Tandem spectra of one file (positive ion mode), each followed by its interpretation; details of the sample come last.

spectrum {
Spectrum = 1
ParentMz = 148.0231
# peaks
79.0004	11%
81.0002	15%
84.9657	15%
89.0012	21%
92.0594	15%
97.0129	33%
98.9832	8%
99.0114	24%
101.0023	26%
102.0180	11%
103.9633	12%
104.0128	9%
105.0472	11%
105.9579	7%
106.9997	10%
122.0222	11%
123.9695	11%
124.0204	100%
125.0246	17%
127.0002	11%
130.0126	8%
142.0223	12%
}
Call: Neutral losses: CH2O2 to 102.0180. No formula scored well. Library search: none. Elutes at 6.6 min.

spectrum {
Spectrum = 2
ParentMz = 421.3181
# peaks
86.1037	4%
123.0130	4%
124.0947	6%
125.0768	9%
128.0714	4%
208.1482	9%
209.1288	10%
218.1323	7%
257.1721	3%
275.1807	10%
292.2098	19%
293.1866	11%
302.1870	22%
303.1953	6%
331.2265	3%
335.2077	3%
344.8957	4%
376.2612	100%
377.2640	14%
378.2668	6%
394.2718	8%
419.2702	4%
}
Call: Neutral losses: C2H7N to 376.2612. Formula candidates: C23H41N4O3+ (score 0.08, explains 63%). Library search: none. Elutes at 3.8 min.

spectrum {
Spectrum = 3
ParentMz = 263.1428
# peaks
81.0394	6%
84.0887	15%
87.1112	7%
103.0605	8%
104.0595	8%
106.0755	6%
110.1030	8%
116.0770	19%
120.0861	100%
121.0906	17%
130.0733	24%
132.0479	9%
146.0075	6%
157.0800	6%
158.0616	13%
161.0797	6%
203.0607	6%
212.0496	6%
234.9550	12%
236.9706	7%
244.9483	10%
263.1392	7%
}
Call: Formula candidates: C11H23N2O3S+ (score 0.13, explains 43%). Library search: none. Elutes at 2.4 min.

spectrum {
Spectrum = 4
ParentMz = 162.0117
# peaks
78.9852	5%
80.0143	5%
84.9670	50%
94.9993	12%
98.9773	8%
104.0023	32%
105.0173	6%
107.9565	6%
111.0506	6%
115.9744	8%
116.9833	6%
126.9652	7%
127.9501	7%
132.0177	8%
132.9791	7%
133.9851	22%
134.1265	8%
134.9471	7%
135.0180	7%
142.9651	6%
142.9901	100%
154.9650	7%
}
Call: No formula scored well. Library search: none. Elutes at 1.9 min.

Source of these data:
Source: Mus musculus
Mass spectrometer: impact
This injection: time: 8 weeks post-infection; extract: aqueous (50% methanol); treatment: uninfected control; material: ear tissue, lesion-adjacent edge or matched edge
Study: Leishmania major ear infection Apr 2017
Accession: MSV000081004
